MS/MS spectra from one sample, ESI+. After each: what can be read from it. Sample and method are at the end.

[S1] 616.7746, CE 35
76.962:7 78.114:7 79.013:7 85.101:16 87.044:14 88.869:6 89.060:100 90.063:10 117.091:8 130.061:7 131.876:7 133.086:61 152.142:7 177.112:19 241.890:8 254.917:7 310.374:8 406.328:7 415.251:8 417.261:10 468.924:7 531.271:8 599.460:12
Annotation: Fragments with one fitting formula: 117.091 C6H13O2+, 89.060 C4H9O2+, 87.044 C4H7O2+, 85.101 C6H13+. Observed at 0.4 min.

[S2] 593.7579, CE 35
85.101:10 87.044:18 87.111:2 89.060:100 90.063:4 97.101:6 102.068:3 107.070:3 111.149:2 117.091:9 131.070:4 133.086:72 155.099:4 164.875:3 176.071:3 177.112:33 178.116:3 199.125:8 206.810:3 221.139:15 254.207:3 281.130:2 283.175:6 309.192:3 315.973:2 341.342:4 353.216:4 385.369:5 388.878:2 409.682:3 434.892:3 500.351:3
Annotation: Fragments with one fitting formula: 117.091 C6H13O2+, 97.101 C7H13+, 89.060 C4H9O2+, 87.044 C4H7O2+, 85.101 C6H13+. Observed at 0.4 min.

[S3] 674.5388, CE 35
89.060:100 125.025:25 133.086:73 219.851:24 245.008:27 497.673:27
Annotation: Fragments with one fitting formula: 89.060 C4H9O2+. The spectrum may be mixed. Observed at 0.3 min.

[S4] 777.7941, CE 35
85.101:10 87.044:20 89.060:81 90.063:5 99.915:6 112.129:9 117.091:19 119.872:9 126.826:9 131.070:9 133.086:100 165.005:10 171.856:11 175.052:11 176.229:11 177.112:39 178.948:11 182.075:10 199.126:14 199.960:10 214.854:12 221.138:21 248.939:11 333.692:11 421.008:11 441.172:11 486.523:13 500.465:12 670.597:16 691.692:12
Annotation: Fragments with one fitting formula: 131.070 C6H11O3+, 117.091 C6H13O2+, 89.060 C4H9O2+, 87.044 C4H7O2+, 85.101 C6H13+. Observed at 1.1 min.

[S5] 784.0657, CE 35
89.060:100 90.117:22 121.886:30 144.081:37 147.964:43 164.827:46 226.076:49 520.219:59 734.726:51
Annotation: Fragments with one fitting formula: 144.081 C10H10N+, 89.060 C4H9O2+. The spectrum may be mixed. Observed at 0.5 min.

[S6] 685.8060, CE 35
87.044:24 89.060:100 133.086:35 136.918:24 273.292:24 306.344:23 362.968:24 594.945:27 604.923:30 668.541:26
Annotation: Fragments with one fitting formula: 89.060 C4H9O2+, 87.044 C4H7O2+. Observed at 1.0 min.

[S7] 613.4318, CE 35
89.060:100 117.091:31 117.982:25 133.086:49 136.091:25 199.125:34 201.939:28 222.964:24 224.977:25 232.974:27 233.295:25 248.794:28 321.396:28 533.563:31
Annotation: Fragments with one fitting formula: 117.091 C6H13O2+, 89.060 C4H9O2+. Observed at 0.8 min.

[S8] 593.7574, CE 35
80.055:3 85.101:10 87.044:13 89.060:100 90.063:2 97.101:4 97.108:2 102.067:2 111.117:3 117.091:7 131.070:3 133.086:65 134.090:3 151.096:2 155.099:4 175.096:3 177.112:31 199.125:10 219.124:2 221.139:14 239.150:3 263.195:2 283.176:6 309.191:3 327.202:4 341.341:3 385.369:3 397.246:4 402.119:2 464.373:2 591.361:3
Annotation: Fragments with one fitting formula: 117.091 C6H13O2+, 89.060 C4H9O2+, 87.044 C4H7O2+, 85.101 C6H13+. Observed at 0.9 min.

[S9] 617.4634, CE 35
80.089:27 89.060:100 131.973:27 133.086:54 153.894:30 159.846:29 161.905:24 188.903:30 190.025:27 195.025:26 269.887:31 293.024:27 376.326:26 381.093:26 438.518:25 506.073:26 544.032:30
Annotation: Fragments with one fitting formula: 89.060 C4H9O2+. Observed at 0.4 min.

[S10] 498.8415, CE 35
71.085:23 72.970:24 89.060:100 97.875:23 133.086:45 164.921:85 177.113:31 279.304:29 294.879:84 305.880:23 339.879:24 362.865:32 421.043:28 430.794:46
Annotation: Fragments with one fitting formula: 89.060 C4H9O2+, 71.085 C5H11+. Observed at 0.2 min.

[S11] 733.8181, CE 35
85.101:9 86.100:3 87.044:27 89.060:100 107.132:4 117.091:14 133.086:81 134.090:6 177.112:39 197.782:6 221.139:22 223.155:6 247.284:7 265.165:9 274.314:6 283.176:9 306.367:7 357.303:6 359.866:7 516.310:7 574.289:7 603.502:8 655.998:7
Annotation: Fragments with one fitting formula: 117.091 C6H13O2+, 89.060 C4H9O2+, 87.044 C4H7O2+, 85.101 C6H13+. Observed at 0.5 min.

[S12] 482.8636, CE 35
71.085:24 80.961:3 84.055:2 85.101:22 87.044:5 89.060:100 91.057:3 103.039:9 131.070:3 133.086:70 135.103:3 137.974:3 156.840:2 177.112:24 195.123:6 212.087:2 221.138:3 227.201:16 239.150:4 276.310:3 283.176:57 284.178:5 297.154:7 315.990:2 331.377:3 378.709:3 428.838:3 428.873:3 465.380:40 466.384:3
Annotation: Fragments with one fitting formula: 103.039 C4H7O3+, 89.060 C4H9O2+, 85.101 C6H13+, 71.085 C5H11+. The spectrum may be mixed. Observed at 0.2 min.

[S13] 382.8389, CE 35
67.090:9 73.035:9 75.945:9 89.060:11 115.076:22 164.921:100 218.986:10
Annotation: Fragments with one fitting formula: 115.076 C6H11O2+, 89.060 C4H9O2+. Observed at 0.5 min.

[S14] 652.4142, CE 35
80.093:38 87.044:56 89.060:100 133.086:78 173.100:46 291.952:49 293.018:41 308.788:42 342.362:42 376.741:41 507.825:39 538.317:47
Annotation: [M+NH4]+ of C28H58O15; best candidate, uncertain: HO-PEG14-OH, OCCOCCOCCOCCOCCOCCOCCOCCOCCOCCOCCOCCOCCOCCO. The spectrum may be mixed. Observed at 0.2 min.

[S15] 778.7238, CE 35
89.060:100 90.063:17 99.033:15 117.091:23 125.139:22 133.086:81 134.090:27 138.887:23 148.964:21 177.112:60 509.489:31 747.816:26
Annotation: Fragments with one fitting formula: 117.091 C6H13O2+, 89.060 C4H9O2+. Observed at 1.0 min.

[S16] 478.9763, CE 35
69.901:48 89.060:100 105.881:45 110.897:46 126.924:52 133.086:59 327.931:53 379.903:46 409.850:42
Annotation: Reads as inorganic or metal-containing ion. (p = 0.65). Observed at 0.9 min.

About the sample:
Organism: Homo sapiens
Instrument: Obitrap ID-X Tribrid
Material: tibial bone
Method: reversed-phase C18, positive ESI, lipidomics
Clinical group: deceased body donor
Decomposition stage: Fresh
Time: 2-10 days (fresh, pre-placement)
Project: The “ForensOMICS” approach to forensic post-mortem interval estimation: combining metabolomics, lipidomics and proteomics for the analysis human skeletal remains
